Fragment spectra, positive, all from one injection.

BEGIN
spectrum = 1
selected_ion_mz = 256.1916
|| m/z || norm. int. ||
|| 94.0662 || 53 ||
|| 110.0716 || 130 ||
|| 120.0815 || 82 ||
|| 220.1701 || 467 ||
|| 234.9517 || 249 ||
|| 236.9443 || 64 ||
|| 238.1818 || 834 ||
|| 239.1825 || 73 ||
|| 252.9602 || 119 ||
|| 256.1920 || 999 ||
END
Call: Best ion formula, uncertain: C14H26NO3+. Retention 3.1 min.
Fragment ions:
- 94.0662 C6H8N+ loss of C8H18O3
- 120.0815 C8H10N+ loss of C6H16O3
- 220.1701 C14H22NO+ loss of 2 H2O
- 238.1818 C14H24NO2+ loss of H2O
- 256.1920 precursor

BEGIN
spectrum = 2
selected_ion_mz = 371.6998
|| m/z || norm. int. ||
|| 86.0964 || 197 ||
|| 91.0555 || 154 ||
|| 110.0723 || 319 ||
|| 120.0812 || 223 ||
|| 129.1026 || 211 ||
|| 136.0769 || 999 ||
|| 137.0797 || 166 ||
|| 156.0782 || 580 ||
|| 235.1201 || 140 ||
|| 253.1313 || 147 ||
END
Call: Fragments with one fitting formula: 136.0769 C8H10NO+, 120.0812 C8H10N+, 91.0555 C7H7+, 86.0964 C5H12N+. Retention 3.1 min.

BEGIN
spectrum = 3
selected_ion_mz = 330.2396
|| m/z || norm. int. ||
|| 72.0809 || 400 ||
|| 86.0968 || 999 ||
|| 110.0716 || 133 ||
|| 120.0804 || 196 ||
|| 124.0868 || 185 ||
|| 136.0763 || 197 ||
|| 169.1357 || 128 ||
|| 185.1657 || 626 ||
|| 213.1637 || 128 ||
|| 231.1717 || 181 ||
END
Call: Likely formula C16H31N3O4 ([M+H]+, ion C16H32N3O4+). Retention 3.2 min.
Ranked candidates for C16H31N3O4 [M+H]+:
- Leu-Val-Val, CC(C)CC(N)C(=O)NC(C(=O)NC(C(=O)O)C(C)C)C(C)C (11%)
- Ile-Val-Val, CCC(C)C(N)C(=O)NC(C(=O)NC(C(=O)O)C(C)C)C(C)C (5%)
- Val-Ile-Val, CCC(C)C(NC(=O)C(N)C(C)C)C(=O)NC(C(=O)O)C(C)C (5%)
- Val-Leu-Val, CC(C)CC(NC(=O)C(N)C(C)C)C(=O)NC(C(=O)O)C(C)C (3%)
- not listed (76%)
Fragment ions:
- 72.0809 C4H10N+
- 86.0968 C5H12N+
- 110.0716 C5H8N3+
- 120.0804 C8H10N+
- 124.0868 C6H10N3+
- 136.0763 C8H10NO+ loss of C8H22N2O3
- 169.1357 C9H17N2O+ loss of C7H15NO3
- 185.1657 C10H21N2O+ loss of C6H11NO3
- 231.1717 C11H23N2O3+ loss of C5H9NO

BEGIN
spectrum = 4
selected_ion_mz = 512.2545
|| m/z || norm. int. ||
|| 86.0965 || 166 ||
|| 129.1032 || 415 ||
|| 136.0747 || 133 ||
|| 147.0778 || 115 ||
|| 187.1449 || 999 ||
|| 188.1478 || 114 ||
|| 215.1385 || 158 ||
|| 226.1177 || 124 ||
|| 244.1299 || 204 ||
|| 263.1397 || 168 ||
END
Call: Fragments with one fitting formula: 86.0965 C5H12N+. Retention 3.2 min.

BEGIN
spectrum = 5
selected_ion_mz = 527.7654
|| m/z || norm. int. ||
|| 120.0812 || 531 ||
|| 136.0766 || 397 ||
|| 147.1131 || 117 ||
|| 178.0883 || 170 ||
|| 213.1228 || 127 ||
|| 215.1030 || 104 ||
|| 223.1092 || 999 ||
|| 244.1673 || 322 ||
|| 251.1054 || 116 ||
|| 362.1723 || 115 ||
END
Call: Fragments with one fitting formula: 147.1131 C6H15N2O2+, 120.0812 C8H10N+. Retention 3.3 min.

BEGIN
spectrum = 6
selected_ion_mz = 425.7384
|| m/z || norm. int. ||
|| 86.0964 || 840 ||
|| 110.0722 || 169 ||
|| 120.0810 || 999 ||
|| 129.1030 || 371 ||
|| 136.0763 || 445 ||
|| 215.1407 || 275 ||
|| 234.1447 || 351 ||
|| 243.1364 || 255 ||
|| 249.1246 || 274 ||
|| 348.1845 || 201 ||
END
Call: Fragments with one fitting formula: 120.0810 C8H10N+, 86.0964 C5H12N+. Retention 3.3 min.

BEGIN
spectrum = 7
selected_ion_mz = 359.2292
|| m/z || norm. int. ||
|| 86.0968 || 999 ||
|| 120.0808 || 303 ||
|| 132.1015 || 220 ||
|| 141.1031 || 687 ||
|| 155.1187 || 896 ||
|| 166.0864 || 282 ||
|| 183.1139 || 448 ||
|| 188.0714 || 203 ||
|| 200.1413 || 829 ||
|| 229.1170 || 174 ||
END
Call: Tentatively Asn-Ile-Leu, CCC(C)C(NC(=O)C(N)CC(N)=O)C(=O)NC(CC(C)C)C(=O)O or a related isomer (C16H30N4O5, [M+H]+). Likely class: Polypeptides. Retention 3.4 min.
Fragment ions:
- 86.0968 C5H12N+
- 120.0808 C8H10N+
- 141.1031 C7H13N2O+
- 155.1187 C8H15N2O+
- 166.0864 C9H12NO2+ loss of C7H19N3O3
- 183.1139 C9H15N2O2+ loss of C7H16N2O3
- 188.0714 C11H10NO2+ loss of C5H21N3O3
- 200.1413 C9H18N3O2+ loss of C7H13NO3

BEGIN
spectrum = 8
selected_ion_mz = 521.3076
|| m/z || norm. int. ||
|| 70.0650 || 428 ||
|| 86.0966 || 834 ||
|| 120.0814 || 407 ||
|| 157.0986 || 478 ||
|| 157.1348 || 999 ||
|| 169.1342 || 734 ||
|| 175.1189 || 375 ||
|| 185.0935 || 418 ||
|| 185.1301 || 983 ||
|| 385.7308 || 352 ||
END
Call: Fragments with one fitting formula: 157.1348 C8H17N2O+, 120.0814 C8H10N+, 86.0966 C5H12N+, 70.0650 C4H8N+. Retention 3.4 min.

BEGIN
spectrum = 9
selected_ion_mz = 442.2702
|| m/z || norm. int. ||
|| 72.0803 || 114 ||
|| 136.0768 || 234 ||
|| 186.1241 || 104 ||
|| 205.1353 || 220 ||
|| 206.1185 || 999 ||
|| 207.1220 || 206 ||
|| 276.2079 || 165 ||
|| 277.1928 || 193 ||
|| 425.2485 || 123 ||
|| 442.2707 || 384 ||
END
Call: Likely formula C25H35N3O4 ([M+H]+, ion C25H36N3O4+). Retention 3.4 min.
Ranked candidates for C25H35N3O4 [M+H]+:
- NCCCCN(CCCNC(=O)CCc1ccc(O)cc1)C(=O)CCc1ccc(O)cc1 (in silico) (11%)
- O=C(CCc1ccc(O)cc1)NCCCCNCCCNC(=O)CCc1ccc(O)cc1 (in silico) (5%)
- not listed (84%)
Fragment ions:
- 72.0803 C4H10N+
- 136.0768 C8H10NO+
- 186.1241 C8H16N3O2+
- 205.1353 C12H17N2O+
- 206.1185 C12H16NO2+
- 276.2079 C16H26N3O+ loss of C9H10O3
- 277.1928 C16H25N2O2+ loss of C9H11NO2
- 425.2485 C25H33N2O4+ loss of NH3
- 442.2707 precursor

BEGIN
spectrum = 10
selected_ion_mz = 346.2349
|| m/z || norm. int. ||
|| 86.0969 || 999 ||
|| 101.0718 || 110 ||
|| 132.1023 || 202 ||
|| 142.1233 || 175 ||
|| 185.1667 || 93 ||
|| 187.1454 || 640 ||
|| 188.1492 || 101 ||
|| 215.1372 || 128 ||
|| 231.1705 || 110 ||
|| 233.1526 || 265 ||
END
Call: Tentatively Thr-Leu-Ile, CCC(C)C(NC(=O)C(CC(C)C)NC(=O)C(N)C(C)O)C(=O)O or a related isomer (C16H31N3O5, [M+H]+). Retention 3.5 min.
Fragment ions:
- 86.0969 C5H12N+
- 101.0718 C4H9N2O+
- 132.1023 C6H14NO2+
- 142.1233 C8H16NO+
- 185.1667 C10H21N2O+ loss of C6H11NO4
- 187.1454 C9H19N2O2+ loss of C7H13NO3
- 231.1705 C11H23N2O3+ loss of C5H9NO2
- 233.1526 C13H19N3O+•

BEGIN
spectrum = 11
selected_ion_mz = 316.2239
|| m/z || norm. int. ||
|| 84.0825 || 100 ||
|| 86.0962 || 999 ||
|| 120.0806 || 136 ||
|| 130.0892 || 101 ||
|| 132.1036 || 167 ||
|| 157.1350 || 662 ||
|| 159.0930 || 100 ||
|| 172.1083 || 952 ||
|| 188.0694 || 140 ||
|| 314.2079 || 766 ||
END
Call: Best ion formula, uncertain: C15H30N3O4+. This scan alone may not settle the call. Retention 3.5 min.
Fragment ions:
- 86.0962 C5H12N+
- 120.0806 C8H10N+ loss of C7H20N2O4
- 132.1036 C6H14NO2+ loss of C9H16N2O2
- 157.1350 C8H17N2O+ loss of C7H13NO3
- 159.0930 C10H11N2+ loss of C5H19NO4
- 172.1083 C7H14N3O2+ loss of C8H16O2

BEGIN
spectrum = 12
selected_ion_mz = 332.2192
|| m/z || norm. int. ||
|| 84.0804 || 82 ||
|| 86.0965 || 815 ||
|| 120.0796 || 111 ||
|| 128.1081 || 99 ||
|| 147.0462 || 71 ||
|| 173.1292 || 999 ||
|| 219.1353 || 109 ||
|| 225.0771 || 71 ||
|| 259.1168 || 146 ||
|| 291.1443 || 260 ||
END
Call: Best ion formula, uncertain: C15H30N3O5+. Retention 3.5 min.
Ranked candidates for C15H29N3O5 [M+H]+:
- Ser-Leu-Leu, CC(C)CC(NC(=O)C(CC(C)C)NC(=O)C(N)CO)C(=O)O (13%)
- Ser-Ile-Ile, CCC(C)C(NC(=O)C(NC(=O)C(N)CO)C(C)CC)C(=O)O (8%)
- Leu-Ile-Ser, CCC(C)C(NC(=O)C(N)CC(C)C)C(=O)NC(CO)C(=O)O (5%)
- Leu-Ser-Leu, CC(C)CC(N)C(=O)NC(CO)C(=O)NC(CC(C)C)C(=O)O (4%)
- Ile-Ile-Ser, CCC(C)C(N)C(=O)NC(C(=O)NC(CO)C(=O)O)C(C)CC (4%)
- not listed (66%)
Fragment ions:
- 84.0804 C5H10N+
- 86.0965 C5H12N+
- 128.1081 C7H14NO+
- 173.1292 C8H17N2O2+ loss of C7H13NO3
- 219.1353 C9H19N2O4+ loss of C6H11NO

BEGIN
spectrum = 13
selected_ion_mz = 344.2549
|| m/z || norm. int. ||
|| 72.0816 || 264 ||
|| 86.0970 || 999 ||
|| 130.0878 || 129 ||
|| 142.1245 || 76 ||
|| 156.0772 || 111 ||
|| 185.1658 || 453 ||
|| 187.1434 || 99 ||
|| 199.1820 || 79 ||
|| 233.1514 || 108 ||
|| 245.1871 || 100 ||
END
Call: Tentatively Val-Leu-Ile, CCC(C)C(NC(=O)C(CC(C)C)NC(=O)C(N)C(C)C)C(=O)O or a related isomer (C17H33N3O4, [M+H]+). Retention 3.5 min.
Ranked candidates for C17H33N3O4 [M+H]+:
- Val-Ile-Ile, CCC(C)C(NC(=O)C(NC(=O)C(N)C(C)C)C(C)CC)C(=O)O (6%)
- Val-Ile-Leu, CCC(C)C(NC(=O)C(N)C(C)C)C(=O)NC(CC(C)C)C(=O)O (4%)
- Val-Leu-Ile, CCC(C)C(NC(=O)C(CC(C)C)NC(=O)C(N)C(C)C)C(=O)O (3%)
- not listed (87%)
Fragment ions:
- 72.0816 C4H10N+
- 86.0970 C5H12N+
- 130.0878 C6H12NO2+
- 142.1245 C8H16NO+
- 156.0772 C6H10N3O2+ loss of C11H24O2
- 185.1658 C10H21N2O+ loss of C7H13NO3
- 199.1820 C11H23N2O+ loss of C6H11NO3
- 233.1514 C10H21N2O4+ loss of C7H13N
- 245.1871 C12H25N2O3+ loss of C5H9NO

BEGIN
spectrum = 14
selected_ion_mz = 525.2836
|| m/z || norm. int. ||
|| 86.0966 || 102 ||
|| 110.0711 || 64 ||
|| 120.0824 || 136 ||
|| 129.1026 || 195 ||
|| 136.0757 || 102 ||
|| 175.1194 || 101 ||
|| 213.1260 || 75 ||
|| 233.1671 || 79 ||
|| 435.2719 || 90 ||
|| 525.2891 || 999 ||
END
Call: Fragments with one fitting formula: 120.0824 C8H10N+, 86.0966 C5H12N+. Retention 3.5 min.

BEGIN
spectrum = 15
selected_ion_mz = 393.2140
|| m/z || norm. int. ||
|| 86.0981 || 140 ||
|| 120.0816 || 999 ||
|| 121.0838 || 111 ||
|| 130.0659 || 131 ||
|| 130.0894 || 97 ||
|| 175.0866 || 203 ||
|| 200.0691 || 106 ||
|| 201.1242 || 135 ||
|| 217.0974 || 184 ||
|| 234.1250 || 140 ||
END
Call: Likely formula C19H28N4O5 ([M+H]+, ion C19H29N4O5+). Likely class: Polypeptides. Retention 3.6 min.
Ranked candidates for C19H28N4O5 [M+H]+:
- Asn-Phe-Leu, CC(C)CC(NC(=O)C(Cc1ccccc1)NC(=O)C(N)CC(N)=O)C(=O)O (30%)
- Asn-Phe-Ile, CCC(C)C(NC(=O)C(Cc1ccccc1)NC(=O)C(N)CC(N)=O)C(=O)O (9%)
- not listed (61%)
Fragment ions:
- 86.0981 C5H12N+
- 120.0816 C8H10N+
- 130.0659 C9H8N+
- 175.0866 C10H11N2O+
- 201.1242 C9H17N2O3+ loss of C10H12N2O2
- 217.0974 C12H13N2O2+ loss of C7H16N2O3
- 234.1250 C12H16N3O2+ loss of C7H13NO3

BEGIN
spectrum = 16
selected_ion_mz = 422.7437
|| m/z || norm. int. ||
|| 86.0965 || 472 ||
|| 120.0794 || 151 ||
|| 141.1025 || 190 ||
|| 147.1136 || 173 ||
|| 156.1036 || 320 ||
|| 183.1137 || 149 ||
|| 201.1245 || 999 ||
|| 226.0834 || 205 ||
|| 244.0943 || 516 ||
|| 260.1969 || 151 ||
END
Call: Fragments with one fitting formula: 156.1036 C8H14NO2+, 86.0965 C5H12N+. Retention 3.6 min.

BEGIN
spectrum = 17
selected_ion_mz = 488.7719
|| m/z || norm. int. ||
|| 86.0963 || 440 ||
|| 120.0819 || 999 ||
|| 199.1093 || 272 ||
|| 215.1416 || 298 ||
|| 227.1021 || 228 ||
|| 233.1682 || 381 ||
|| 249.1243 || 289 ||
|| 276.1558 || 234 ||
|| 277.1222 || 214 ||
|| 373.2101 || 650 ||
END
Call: Fragments with one fitting formula: 120.0819 C8H10N+, 86.0963 C5H12N+. Retention 3.6 min.

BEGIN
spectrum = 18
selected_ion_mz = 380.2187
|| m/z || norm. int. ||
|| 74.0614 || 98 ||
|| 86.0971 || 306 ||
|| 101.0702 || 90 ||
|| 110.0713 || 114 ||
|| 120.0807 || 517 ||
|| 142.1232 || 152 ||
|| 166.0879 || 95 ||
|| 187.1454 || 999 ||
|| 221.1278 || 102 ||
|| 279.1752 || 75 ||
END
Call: Tentatively Thr-Ile-Phe, CCC(C)C(NC(=O)C(N)C(C)O)C(=O)NC(Cc1ccccc1)C(=O)O or a related isomer (C19H29N3O5, [M+H]+). Retention 3.6 min.
Ranked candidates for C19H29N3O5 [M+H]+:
- Thr-Ile-Phe, CCC(C)C(NC(=O)C(N)C(C)O)C(=O)NC(Cc1ccccc1)C(=O)O (44%)
- Thr-Leu-Phe, CC(C)CC(NC(=O)C(N)C(C)O)C(=O)NC(Cc1ccccc1)C(=O)O (7%)
- not listed (49%)
Fragment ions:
- 74.0614 C3H8NO+
- 86.0971 C5H12N+
- 101.0702 C4H9N2O+
- 110.0713 C5H8N3+
- 120.0807 C8H10N+
- 142.1232 C8H16NO+
- 166.0879 C9H12NO2+
- 187.1454 C9H19N2O2+ loss of C10H11NO3
- 221.1278 C12H17N2O2+ loss of C7H13NO3

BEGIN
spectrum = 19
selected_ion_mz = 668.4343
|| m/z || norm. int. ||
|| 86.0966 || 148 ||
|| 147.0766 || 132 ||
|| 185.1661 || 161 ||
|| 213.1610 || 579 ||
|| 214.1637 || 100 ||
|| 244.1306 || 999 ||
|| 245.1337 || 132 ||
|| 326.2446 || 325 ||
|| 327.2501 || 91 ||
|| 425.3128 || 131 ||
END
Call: Likely formula C32H57N7O8 ([M+H]+, ion C32H58N7O8+). Retention 3.7 min.
Fragment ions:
- 86.0966 C5H12N+
- 147.0766 C5H11N2O3+
- 185.1661 C10H21N2O+
- 213.1610 C11H21N2O2+
- 326.2446 C17H32N3O3+

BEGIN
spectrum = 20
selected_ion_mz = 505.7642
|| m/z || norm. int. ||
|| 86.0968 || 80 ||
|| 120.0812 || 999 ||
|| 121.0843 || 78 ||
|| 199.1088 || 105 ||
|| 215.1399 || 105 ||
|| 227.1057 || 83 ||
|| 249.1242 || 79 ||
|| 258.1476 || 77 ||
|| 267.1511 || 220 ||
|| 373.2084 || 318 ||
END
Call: Fragments with one fitting formula: 120.0812 C8H10N+, 86.0968 C5H12N+. Retention 3.7 min.

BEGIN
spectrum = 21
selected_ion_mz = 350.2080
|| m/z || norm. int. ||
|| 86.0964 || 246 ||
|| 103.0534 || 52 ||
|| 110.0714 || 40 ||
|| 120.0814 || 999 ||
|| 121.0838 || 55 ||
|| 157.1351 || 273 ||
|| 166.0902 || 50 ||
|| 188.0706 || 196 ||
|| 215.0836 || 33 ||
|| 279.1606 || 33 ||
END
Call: Likely formula C18H27N3O4 ([M+H]+, ion C18H28N3O4+). Retention 3.7 min.
Ranked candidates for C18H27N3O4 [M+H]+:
- Phe-Ala-Ile, CCC(C)C(NC(=O)C(C)NC(=O)C(N)Cc1ccccc1)C(=O)O (10%)
- Ala-Phe-Leu, CC(C)CC(NC(=O)C(Cc1ccccc1)NC(=O)C(C)N)C(=O)O (5%)
- not listed (85%)
Fragment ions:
- 86.0964 C5H12N+
- 110.0714 C5H8N3+
- 120.0814 C8H10N+
- 157.1351 C8H17N2O+ loss of C10H11NO3
- 188.0706 C11H10NO2+ loss of C7H18N2O2

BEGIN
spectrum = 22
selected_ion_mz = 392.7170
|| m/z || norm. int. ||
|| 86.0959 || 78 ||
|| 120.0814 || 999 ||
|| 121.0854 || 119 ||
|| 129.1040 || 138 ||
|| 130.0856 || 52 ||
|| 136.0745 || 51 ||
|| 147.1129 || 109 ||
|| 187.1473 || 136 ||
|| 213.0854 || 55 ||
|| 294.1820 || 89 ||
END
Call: Fragments with one fitting formula: 147.1129 C6H15N2O2+, 129.1040 C6H13N2O+, 120.0814 C8H10N+, 86.0959 C5H12N+. Retention 3.7 min.

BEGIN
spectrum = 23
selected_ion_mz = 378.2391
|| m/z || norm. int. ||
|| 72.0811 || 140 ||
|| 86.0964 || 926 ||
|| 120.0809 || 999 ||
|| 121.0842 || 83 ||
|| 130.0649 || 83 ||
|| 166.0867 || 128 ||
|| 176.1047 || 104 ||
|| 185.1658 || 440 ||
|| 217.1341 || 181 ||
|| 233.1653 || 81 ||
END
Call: Tentatively Val-Ile-Phe, CCC(C)C(NC(=O)C(N)C(C)C)C(=O)NC(Cc1ccccc1)C(=O)O or a related isomer (C20H31N3O4, [M+H]+). Likely class: Polypeptides. Retention 3.7 min.
Ranked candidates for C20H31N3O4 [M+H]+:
- Val-Leu-Phe, CC(C)CC(NC(=O)C(N)C(C)C)C(=O)NC(Cc1ccccc1)C(=O)O (19%)
- Val-Ile-Phe, CCC(C)C(NC(=O)C(N)C(C)C)C(=O)NC(Cc1ccccc1)C(=O)O (8%)
- not listed (73%)
Fragment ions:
- 72.0811 C4H10N+
- 86.0964 C5H12N+
- 120.0809 C8H10N+
- 130.0649 C9H8N+
- 166.0867 C9H12NO2+
- 176.1047 C6H14N3O3+
- 185.1658 C10H21N2O+ loss of C10H11NO3
- 217.1341 C13H17N2O+ loss of C7H15NO3
- 233.1653 C14H21N2O+ loss of C6H11NO3

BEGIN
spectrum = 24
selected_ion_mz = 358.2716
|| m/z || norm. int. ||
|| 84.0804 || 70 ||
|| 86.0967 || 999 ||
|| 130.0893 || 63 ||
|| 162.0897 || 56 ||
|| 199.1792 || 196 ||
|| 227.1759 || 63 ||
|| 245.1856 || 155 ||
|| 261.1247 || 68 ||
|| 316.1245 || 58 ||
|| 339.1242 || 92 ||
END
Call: Likely formula C18H35N3O4 ([M+H]+, ion C18H36N3O4+). Retention 3.7 min.
Ranked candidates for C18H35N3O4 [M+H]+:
- Leu-leu-leu, CC(C)CC(N)C(=O)NC(CC(C)C)C(=O)NC(CC(C)C)C(=O)O (15%)
- Ile-Ile-Ile, CCC(C)C(N)C(=O)NC(C(=O)NC(C(=O)O)C(C)CC)C(C)CC (4%)
- not listed (81%)
Fragment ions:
- 84.0804 C5H10N+
- 86.0967 C5H12N+
- 227.1759 C12H23N2O2+ loss of C6H13NO2
- 245.1856 C12H25N2O3+ loss of C6H11NO

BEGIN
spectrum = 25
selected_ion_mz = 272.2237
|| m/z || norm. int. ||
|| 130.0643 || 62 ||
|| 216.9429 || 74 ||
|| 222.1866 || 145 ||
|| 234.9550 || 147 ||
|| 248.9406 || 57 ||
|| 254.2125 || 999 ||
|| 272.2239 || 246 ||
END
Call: [M+H]+ of C15H29NO3; best candidate, uncertain: COC(=O)CCCCCCCC1CCC(O)C(C)N1. Retention 3.9 min.
Ranked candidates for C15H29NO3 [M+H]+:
- COC(=O)CCCCCCCC1CCC(O)C(C)N1 (52%)
- not listed (48%)
Fragment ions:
- 222.1866 C14H24NO+ loss of CH6O2
- 254.2125 C15H28NO2+ loss of H2O
- 272.2239 precursor

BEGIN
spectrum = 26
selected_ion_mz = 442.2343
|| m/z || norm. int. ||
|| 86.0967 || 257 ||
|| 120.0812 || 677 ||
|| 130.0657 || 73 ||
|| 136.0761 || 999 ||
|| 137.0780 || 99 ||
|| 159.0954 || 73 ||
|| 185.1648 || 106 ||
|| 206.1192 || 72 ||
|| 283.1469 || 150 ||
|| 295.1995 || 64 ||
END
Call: Likely formula C24H31N3O5 ([M+H]+, ion C24H32N3O5+). Likely class: Carboxylic acids and derivatives. Retention 3.9 min.
Ranked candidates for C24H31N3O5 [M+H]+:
- Tyr-Phe-Leu, CC(C)CC(NC(=O)C(Cc1ccccc1)NC(=O)C(N)Cc1ccc(O)cc1)C(=O)O (9%)
- Phe-Tyr-Leu, CC(C)CC(NC(=O)C(Cc1ccc(O)cc1)NC(=O)C(N)Cc1ccccc1)C(=O)O (8%)
- Phe-Tyr-Ile, CCC(C)C(NC(=O)C(Cc1ccc(O)cc1)NC(=O)C(N)Cc1ccccc1)C(=O)O (6%)
- Tyr-Phe-Ile, CCC(C)C(NC(=O)C(Cc1ccccc1)NC(=O)C(N)Cc1ccc(O)cc1)C(=O)O (4%)
- not listed (73%)
Fragment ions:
- 86.0967 C5H12N+
- 120.0812 C8H10N+
- 130.0657 C9H8N+
- 136.0761 C8H10NO+
- 185.1648 C10H21N2O+
- 206.1192 C12H16NO2+
- 283.1469 C17H19N2O2+ loss of C7H13NO3

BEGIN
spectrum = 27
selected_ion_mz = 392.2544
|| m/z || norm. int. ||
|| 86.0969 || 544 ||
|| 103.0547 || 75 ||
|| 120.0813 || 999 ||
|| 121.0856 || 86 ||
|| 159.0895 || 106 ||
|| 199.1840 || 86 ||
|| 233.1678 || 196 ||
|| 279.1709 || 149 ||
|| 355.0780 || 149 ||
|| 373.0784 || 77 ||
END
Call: Tentatively Phe-Leu-Ile, CCC(C)C(NC(=O)C(CC(C)C)NC(=O)C(N)Cc1ccccc1)C(=O)O or a related isomer (C21H33N3O4, [M+H]+). Retention 4.0 min.
Fragment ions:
- 86.0969 C5H12N+
- 103.0547 C8H7+
- 120.0813 C8H10N+
- 279.1709 C15H23N2O3+ loss of C6H11NO

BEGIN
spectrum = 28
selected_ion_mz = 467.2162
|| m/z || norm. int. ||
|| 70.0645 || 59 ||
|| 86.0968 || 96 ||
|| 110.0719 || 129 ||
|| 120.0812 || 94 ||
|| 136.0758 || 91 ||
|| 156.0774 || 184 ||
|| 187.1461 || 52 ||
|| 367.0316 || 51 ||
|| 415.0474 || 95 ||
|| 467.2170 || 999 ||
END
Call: Likely formula C24H32N2O6 ([M+Na]+, ion C24H32N2NaO6+). Another ion of the same compound would help confirm this. Retention 4.0 min.
Fragment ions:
- 70.0645 C4H8N+
- 86.0968 C5H12N+
- 120.0812 C8H10N+
- 136.0758 C8H10NO+
- 467.2170 precursor

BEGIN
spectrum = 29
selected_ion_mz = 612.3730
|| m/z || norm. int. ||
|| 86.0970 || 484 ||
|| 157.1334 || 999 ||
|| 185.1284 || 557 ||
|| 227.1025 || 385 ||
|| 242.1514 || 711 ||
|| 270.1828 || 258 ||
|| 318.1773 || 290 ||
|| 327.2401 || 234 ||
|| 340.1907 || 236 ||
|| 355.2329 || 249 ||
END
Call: Fragments with one fitting formula: 86.0970 C5H12N+. Retention 4.1 min.

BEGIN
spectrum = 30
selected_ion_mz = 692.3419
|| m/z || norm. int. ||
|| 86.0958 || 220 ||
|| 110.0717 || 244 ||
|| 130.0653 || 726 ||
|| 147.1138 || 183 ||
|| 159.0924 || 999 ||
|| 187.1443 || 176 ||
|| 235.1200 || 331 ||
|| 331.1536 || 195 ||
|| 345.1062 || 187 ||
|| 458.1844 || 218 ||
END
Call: Fragments with one fitting formula: 130.0653 C9H8N+, 86.0958 C5H12N+. Retention 4.2 min.

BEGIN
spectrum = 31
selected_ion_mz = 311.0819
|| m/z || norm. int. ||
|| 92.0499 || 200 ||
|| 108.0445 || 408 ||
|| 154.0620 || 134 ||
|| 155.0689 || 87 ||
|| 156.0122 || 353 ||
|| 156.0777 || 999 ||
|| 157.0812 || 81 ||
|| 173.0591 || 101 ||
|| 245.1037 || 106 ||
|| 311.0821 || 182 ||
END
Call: [M+H]+ of C12H14N4O4S, probably Sulfadimethoxine, COc1cc(NS(=O)(=O)c2ccc(N)cc2)nc(OC)n1. Retention 4.2 min.
Ranked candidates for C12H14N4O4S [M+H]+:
- Sulfadimethoxine, COc1cc(NS(=O)(=O)c2ccc(N)cc2)nc(OC)n1 (79%)
- sulphamoprine, COc1cc(OC)nc(NS(=O)(=O)c2ccc(N)cc2)n1 (9%)
- Sulfadoxine, COc1ncnc(NS(=O)(=O)c2ccc(N)cc2)c1OC (5%)
- not listed (7%)
Fragment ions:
- 92.0499 C6H6N+ (piece *c1ccc(N)cc1)
- 108.0445 C6H6NO+
- 154.0620 C6H8N3O2+ (piece *Nc1cc(OC)nc(OC)n1)
- 156.0122 C6H6NO2S+ (piece *S(=O)(=O)c1ccc(N)cc1)
- 156.0777 C6H10N3O2+ (piece *Nc1cc(OC)nc(OC)n1)
- 173.0591 C9H7N3O+•
- 245.1037 C12H13N4O2+ loss of H2O2S
- 311.0821 precursor

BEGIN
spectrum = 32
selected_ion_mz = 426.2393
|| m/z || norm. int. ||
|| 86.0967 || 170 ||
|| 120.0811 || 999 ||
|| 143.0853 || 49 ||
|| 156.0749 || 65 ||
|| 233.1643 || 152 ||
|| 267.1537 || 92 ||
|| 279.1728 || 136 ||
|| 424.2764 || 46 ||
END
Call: Tentatively Leu-Phe-Phe, CC(C)CC(N)C(=O)NC(Cc1ccccc1)C(=O)NC(Cc1ccccc1)C(=O)O or a related isomer (C24H31N3O4, [M+H]+). Retention 4.2 min.
Ranked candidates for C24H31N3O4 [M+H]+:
- Phe-Leu-Phe, CC(C)CC(NC(=O)C(N)Cc1ccccc1)C(=O)NC(Cc1ccccc1)C(=O)O (25%)
- Leu-Phe-Phe, CC(C)CC(N)C(=O)NC(Cc1ccccc1)C(=O)NC(Cc1ccccc1)C(=O)O (14%)
- Phe-Phe-Leu, CC(C)CC(NC(=O)C(Cc1ccccc1)NC(=O)C(N)Cc1ccccc1)C(=O)O (4%)
- Phe-Ile-Phe, CCC(C)C(NC(=O)C(N)Cc1ccccc1)C(=O)NC(Cc1ccccc1)C(=O)O (3%)
- not listed (54%)
Fragment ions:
- 86.0967 C5H12N+
- 120.0811 C8H10N+
- 143.0853 C11H11+
- 233.1643 C14H21N2O+ loss of C10H11NO3
- 279.1728 C15H23N2O3+ loss of C9H9NO

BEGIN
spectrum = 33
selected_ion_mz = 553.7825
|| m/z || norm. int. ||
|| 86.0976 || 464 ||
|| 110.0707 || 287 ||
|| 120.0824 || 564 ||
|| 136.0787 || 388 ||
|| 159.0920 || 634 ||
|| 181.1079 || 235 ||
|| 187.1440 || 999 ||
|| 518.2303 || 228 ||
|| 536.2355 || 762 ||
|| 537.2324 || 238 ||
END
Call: Fragments with one fitting formula: 159.0920 C10H11N2+, 120.0824 C8H10N+, 86.0976 C5H12N+. Retention 4.3 min.

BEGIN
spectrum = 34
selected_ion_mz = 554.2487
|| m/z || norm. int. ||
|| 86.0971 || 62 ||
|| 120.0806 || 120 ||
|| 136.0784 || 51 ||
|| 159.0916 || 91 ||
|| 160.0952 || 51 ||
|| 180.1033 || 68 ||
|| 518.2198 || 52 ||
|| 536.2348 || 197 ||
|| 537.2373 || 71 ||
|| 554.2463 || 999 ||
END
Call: Fragments with one fitting formula: 86.0971 C5H12N+. Retention 4.3 min.

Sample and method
Species: Mus musculus
Acquired on: maXis
Study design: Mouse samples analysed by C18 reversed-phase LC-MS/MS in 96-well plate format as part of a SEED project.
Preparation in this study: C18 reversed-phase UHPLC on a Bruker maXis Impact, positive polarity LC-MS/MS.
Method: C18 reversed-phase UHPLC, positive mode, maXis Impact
Study: SEED - select analysis files
Keywords: SEED
